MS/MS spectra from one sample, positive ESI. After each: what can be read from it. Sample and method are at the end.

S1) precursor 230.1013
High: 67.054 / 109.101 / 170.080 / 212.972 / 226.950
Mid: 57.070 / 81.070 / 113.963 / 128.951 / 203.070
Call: Composition C10H16NO5+; not identified further. A better scan would help confirm this. Confidence 0.98. Elutes at 0.2 min.
Peak assignments: 170.080: C8H12NO3+ (loss of C2H4O2); 109.101: C8H13+; 81.070: C6H9+; 67.054: C5H7+; 57.070: C4H9+

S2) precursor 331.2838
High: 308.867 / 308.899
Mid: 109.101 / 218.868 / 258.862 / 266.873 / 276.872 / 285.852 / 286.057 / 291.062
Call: Ion formula probably C19H39O4+. A better scan would help confirm this. Much of the strong signal is not assigned to this ion. Elutes at 0.2 min.

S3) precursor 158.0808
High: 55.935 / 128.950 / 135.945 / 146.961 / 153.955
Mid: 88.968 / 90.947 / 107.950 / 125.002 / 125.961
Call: Composition C7H12NO3+; not identified further. A better scan would help confirm this. Much of the strong signal is not assigned to this ion. Elutes at 0.2 min.

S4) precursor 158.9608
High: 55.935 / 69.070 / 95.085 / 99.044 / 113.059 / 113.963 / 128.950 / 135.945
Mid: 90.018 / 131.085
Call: Likely iron adduct ion: FeC3H5NO3+. Confidence 0.97. Elutes at 0.2 min.

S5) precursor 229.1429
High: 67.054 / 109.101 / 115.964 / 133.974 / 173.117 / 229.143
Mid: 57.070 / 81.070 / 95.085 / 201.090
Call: Fragments with one fitting formula: 173.117 C9H17O3+, 109.101 C8H13+, 95.085 C7H11+, 81.070 C6H9+, 67.054 C5H7+, 57.070 C4H9+. Elutes at 0.2 min.

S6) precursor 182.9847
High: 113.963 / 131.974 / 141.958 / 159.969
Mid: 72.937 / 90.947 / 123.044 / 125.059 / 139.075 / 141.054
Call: Likely iron adduct ion: FeC5H7N2O2+. A better scan would help confirm this. Confidence 0.92. Elutes at 0.2 min.

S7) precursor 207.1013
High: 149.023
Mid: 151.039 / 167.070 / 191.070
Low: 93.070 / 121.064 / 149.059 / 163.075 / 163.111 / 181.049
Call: Ion C12H15O3+, likely [M+H]+ of C12H14O3; structure open. Confidence 0.75. Elutes at 0.2 min.
Peak assignments: 191.070: C11H11O3+ (loss of CH4); 167.070: C9H11O3+ (loss of C3H4); 163.111: C11H15O+ (loss of CO2); 163.075: C10H11O2+ (loss of C2H4O); 151.039: C8H7O3+ (loss of C4H8); 149.059: C9H9O2+ (loss of C3H6O); 149.023: C8H5O3+ (loss of C4H10); 121.064: C8H9O+ (loss of C4H6O2); 93.070: C7H9+

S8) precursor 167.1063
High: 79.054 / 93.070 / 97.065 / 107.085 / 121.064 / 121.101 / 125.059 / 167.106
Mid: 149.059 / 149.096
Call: Losses from the precursor: C3H6 to 125.059, CH2O2 to 121.101, C2H6O to 121.064, C2H4O2 to 107.085. Fragments with one fitting formula: 149.096 C10H13O+, 125.059 C7H9O2+, 121.101 C9H13+, 121.064 C8H9O+, 107.085 C8H11+, 97.065 C6H9O+, 93.070 C7H9+, 79.054 C6H7+. Elutes at 0.1 min.

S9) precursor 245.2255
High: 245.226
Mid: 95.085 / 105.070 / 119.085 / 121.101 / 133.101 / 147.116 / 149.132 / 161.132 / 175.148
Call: Fragments with one fitting formula: 161.132 C12H17+, 149.132 C11H17+, 147.116 C11H15+, 133.101 C10H13+, 121.101 C9H13+, 119.085 C9H11+, 105.070 C8H9+, 95.085 C7H11+. Elutes at 0.1 min.

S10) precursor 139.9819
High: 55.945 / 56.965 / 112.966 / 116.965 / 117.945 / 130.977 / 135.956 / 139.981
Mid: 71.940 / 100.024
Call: Reads as inorganic or metal-containing ion. Confidence 0.80. Elutes at 0.2 min.

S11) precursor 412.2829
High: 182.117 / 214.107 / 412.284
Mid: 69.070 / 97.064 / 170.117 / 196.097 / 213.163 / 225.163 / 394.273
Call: Composition C26H38NO3+; not identified further. Likely class: Prenol lipids. Confidence 0.99. Elutes at 0.2 min.
Peak assignments: 412.284: precursor; 394.273: C26H36NO2+ (loss of H2O); 225.163: C17H21+; 213.163: C16H21+; 196.097: C10H14NO3+; 182.117: C10H16NO2+; 170.117: C9H16NO2+; 97.064: C6H9O+; 69.070: C5H9+

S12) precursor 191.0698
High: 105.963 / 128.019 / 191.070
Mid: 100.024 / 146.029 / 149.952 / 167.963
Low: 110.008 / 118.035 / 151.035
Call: Ion formula probably C11H11O3+. A better scan would help confirm this. Much of the strong signal is not assigned to this ion. Elutes at 0.2 min.

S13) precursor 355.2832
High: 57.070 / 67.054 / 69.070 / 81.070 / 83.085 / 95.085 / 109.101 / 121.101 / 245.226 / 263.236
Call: Ion C21H39O4+, likely [M+H]+ of C21H38O4; structure open. Confidence 0.96. Elutes at 0.1 min.
Peak assignments: 263.236: C18H31O+ (loss of C3H8O3); 245.226: C18H29+; 121.101: C9H13+; 109.101: C8H13+; 95.085: C7H11+; 83.085: C6H11+; 81.070: C6H9+; 69.070: C5H9+; 67.054: C5H7+; 57.070: C4H9+

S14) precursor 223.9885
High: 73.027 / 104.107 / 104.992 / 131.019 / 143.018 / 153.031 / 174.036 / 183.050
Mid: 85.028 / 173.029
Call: Reads as inorganic or metal-containing ion. A better scan would help confirm this. Confidence 0.60. Elutes at 0.2 min.

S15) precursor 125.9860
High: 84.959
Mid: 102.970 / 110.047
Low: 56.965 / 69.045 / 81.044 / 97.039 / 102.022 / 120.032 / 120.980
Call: Likely calcium adduct ion: CaC3H4NO2+. Confidence 0.65. Elutes at 0.3 min.

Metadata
Organism: Alternaria
MS platform: Q Exactive
Study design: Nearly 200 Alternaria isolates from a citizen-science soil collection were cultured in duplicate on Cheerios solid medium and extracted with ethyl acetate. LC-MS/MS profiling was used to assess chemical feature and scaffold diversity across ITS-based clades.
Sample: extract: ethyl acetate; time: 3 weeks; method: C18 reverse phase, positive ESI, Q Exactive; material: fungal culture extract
Title: Chemical and Genetic Fungal Diversity
